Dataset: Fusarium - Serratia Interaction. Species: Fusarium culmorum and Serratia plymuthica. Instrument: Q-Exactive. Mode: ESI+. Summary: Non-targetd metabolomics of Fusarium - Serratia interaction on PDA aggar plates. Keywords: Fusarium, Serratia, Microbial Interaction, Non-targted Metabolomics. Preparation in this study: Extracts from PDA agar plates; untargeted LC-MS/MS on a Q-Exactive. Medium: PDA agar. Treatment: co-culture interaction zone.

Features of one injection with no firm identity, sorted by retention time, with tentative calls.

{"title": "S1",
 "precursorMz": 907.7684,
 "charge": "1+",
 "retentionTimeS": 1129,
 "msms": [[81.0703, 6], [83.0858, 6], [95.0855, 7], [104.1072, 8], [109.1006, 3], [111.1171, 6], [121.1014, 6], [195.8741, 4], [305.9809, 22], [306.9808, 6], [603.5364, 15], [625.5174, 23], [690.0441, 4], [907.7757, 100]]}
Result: Main product ions: 603.5364 C39H71O4+, 111.1171 C8H15+, 95.0855 C7H11+, 83.0858 C6H11+. Best ion formula, uncertain: C57H104NaO6+. Class: Glycerolipids. (p = 0.51)

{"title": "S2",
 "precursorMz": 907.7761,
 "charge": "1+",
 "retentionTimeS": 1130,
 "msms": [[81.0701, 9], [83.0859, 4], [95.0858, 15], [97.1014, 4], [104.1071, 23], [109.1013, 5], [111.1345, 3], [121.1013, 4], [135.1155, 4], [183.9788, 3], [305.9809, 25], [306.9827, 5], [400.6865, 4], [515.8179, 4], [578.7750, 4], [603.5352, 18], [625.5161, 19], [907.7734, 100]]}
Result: Peaks explained: 109.1013 C8H13+, 95.0858 C7H11+, 81.0701 C6H9+. Best ion formula, uncertain: C57H104NaO6+. (p = 0.51)

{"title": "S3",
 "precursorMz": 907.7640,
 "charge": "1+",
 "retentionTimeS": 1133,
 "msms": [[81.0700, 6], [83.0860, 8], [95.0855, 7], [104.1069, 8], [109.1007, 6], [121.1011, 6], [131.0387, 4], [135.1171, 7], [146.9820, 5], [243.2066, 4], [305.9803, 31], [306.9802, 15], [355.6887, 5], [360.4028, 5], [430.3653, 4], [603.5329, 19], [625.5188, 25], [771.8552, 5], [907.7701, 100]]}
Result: By mass alone: 104.1069 C5H14NO+, 95.0855 C7H11+, 83.0860 C6H11+.

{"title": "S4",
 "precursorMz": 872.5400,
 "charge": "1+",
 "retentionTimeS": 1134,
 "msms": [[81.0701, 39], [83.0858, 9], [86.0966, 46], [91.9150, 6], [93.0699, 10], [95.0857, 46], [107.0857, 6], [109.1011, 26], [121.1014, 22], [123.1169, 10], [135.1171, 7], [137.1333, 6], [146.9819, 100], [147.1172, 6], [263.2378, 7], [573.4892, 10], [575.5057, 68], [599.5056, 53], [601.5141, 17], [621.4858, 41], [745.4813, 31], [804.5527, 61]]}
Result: By mass alone: 95.0857 C7H11+, 86.0966 C5H12N+, 81.0701 C6H9+.

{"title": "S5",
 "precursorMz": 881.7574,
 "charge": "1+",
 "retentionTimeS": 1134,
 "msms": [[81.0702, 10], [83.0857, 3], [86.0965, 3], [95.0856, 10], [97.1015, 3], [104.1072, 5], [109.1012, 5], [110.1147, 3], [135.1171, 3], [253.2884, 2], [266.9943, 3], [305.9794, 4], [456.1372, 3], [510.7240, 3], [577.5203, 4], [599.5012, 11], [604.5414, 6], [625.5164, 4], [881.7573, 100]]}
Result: By mass alone: 104.1072 C5H14NO+, 95.0856 C7H11+, 81.0702 C6H9+.

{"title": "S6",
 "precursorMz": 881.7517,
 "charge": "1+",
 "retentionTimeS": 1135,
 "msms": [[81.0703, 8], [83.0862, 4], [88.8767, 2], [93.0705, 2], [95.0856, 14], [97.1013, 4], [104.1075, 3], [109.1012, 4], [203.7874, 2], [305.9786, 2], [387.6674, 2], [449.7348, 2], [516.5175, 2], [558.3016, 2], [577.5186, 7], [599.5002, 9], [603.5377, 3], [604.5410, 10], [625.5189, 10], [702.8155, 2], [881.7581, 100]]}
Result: Likely formula C55H102O6 ([M+Na]+, ion C55H102NaO6+). Class: Glycerolipids. A better scan would help confirm this. (p = 0.77)

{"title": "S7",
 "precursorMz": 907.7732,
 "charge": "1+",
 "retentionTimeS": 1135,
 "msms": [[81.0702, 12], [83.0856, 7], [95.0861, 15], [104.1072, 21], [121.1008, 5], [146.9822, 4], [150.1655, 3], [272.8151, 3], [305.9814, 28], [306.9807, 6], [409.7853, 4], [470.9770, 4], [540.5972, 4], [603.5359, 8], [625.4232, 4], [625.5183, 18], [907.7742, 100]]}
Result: Composition C57H104NaO6+; not identified further. This ion alone may not settle the call.

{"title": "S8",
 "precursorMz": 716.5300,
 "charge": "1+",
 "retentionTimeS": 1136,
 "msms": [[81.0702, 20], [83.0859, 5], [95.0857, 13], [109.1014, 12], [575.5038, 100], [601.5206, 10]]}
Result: By mass alone: 109.1014 C8H13+, 95.0857 C7H11+, 81.0702 C6H9+.

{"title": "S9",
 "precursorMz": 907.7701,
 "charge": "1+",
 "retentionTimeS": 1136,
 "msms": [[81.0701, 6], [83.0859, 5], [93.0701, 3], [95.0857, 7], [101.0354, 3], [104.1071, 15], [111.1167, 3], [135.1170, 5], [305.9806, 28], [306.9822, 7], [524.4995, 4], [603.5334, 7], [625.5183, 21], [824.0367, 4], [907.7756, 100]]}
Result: Best ion formula, uncertain: C57H104NaO6+.

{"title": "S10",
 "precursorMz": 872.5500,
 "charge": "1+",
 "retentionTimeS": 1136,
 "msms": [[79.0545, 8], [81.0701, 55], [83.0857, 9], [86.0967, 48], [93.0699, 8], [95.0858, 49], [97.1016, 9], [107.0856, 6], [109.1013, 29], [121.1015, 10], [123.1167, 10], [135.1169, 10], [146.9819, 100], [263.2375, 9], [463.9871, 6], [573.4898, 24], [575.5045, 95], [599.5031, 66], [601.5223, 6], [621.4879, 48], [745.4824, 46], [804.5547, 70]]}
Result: By mass alone: 95.0858 C7H11+, 86.0967 C5H12N+, 81.0701 C6H9+.

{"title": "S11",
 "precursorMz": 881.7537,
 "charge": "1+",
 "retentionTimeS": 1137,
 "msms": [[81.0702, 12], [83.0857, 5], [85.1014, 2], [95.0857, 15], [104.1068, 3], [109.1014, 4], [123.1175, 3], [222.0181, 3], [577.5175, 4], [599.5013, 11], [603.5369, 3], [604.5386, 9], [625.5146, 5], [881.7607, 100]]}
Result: Likely formula C55H102O6 ([M+Na]+, ion C55H102NaO6+). A better scan would help confirm this. (p = 0.75)

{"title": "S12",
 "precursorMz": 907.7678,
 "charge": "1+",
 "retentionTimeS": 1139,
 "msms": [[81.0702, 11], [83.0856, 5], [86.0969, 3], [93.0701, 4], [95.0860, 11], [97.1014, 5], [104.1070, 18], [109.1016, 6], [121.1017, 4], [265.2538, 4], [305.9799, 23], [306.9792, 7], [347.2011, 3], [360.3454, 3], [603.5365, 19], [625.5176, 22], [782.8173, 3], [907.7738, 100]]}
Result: By mass alone: 104.1070 C5H14NO+, 95.0860 C7H11+, 81.0702 C6H9+.

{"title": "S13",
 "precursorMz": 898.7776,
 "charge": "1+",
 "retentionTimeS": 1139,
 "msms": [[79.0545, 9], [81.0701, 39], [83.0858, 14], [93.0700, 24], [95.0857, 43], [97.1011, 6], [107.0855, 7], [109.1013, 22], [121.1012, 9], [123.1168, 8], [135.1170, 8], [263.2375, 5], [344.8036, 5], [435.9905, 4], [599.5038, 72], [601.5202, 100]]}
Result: By mass alone: 95.0857 C7H11+, 93.0700 C7H9+, 81.0701 C6H9+.

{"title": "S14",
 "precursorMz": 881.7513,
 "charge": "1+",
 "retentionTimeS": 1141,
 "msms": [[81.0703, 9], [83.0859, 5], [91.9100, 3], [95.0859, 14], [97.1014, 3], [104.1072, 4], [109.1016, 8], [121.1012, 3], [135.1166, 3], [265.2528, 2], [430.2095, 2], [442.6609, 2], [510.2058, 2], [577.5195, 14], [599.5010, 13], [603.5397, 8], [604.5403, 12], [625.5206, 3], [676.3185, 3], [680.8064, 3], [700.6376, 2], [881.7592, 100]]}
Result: By mass alone: 109.1016 C8H13+, 95.0859 C7H11+, 81.0703 C6H9+.

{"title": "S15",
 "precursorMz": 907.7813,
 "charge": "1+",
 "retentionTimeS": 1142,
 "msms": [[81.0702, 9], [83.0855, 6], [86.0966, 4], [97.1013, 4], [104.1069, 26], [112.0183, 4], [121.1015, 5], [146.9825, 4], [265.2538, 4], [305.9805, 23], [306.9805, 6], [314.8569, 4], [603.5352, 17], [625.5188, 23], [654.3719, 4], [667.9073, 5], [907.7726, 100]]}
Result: By mass alone: 104.1069 C5H14NO+, 83.0855 C6H11+, 81.0702 C6H9+.
